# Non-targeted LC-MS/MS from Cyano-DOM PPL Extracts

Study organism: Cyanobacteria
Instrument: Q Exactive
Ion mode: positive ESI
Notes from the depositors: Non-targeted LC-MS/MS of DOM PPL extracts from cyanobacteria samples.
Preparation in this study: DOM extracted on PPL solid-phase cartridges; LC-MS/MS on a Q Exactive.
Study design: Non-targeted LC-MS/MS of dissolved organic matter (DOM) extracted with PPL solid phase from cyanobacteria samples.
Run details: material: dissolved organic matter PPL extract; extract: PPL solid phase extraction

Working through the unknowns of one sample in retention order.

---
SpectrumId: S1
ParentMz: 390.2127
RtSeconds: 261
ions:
- [74.0965, 158]
- [95.0859, 48, "C7H11+"]
- [97.0651, 96, "C6H9O+"]
- [99.0443, 55, "C5H7O2+"]
- [101.0601, 113, "C5H9O2+"]
- [109.0650, 324, "C7H9O+"]
- [111.0443, 146, "C6H7O2+"]
- [111.0807, 139, "C7H11O+"]
- [113.0599, 161, "C6H9O2+"]
- [121.1013, 100, "C9H13+"]
- [123.0805, 172, "C8H11O+"]
- [125.0961, 75, "C8H13O+"]
- [127.0754, 68, "C7H11O2+"]
- [141.0906, 52, "C8H13O2+"]
- [149.0959, 47, "C10H13O+"]
- [153.0910, 86, "C9H13O2+"]
- [167.1067, 57, "C10H15O2+"]
- [169.0859, 1000, "C9H13O3+"]
- [169.1219, 50, "C10H17O2+"]
- [171.1016, 138, "C9H15O3+"]
- [207.1382, 64, "C13H19O2+ (C5H13NO6 lost)"]
- [249.1494, 58, "C15H21O3+ (C3H11NO5 lost)"]
- [277.1432, 48, "C16H21O4+ (C2H11NO4 lost)"]
- [295.1534, 67, "C16H23O5+ (C2H9NO3 lost)"]
- [309.1701, 56, "C17H25O5+ (CH7NO3 lost)"]
- [337.1646, 57, "C18H25O6+ (2 H2O + NH3 lost)"]
- [337.2017, 49]
- [355.1754, 104, "C18H27O7+ (H2O + NH3 lost)"]
Assignment: C18H32NO8+; most likely C18H28O8 as [M+NH4]+. No structure assigned. Estimated probability 0.88.

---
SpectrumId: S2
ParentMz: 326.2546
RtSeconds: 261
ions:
- [57.0337, 64, "C3H5O+"]
- [59.0493, 1000, "C3H7O+"]
- [117.0912, 400, "C6H13O2+"]
- [175.1327, 109, "C9H19O3+ (C6H17NO3 lost)"]
- [217.1223, 43]
- [245.1175, 67]
- [263.1279, 96]
- [273.1141, 44]
- [291.1247, 156]
- [291.1604, 67]
- [309.1353, 171]
- [309.1710, 52]
- [309.2271, 166, "C15H33O6+ (NH3 lost)"]
Assignment: Likely PPG (5), CC(O)COC(C)COC(C)COC(C)COC(C)CO or a close isomer (C15H32O6, [M+NH4]+). Class: Organooxygen compounds. Estimated probability 0.87.
Possible structures for C15H32O6 [M+NH4]+ (probability): 0.42 PPG (5), CC(O)COC(C)COC(C)COC(C)COC(C)CO; 0.07 OCCCOCCCOCCCOCCCOCCCO; 0.05 CC(O)COC(C)COCC(C)OCC(C)OCC(C)O; 0.04 CC(O)COCC(C)OC(C)COCC(C)OC(C)CO; 0.42 other

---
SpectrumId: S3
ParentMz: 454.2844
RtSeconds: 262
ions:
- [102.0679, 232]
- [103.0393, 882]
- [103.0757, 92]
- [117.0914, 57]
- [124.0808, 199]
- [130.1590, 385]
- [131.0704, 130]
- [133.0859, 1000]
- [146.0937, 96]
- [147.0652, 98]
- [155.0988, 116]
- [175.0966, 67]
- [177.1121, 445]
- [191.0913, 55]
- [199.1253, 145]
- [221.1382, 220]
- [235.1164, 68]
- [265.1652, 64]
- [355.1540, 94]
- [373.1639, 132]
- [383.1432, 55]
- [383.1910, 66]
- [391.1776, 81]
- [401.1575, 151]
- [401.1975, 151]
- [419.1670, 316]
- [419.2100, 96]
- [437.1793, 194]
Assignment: By mass alone: 130.1590 C8H20N+, 103.0393 C4H7O3+.
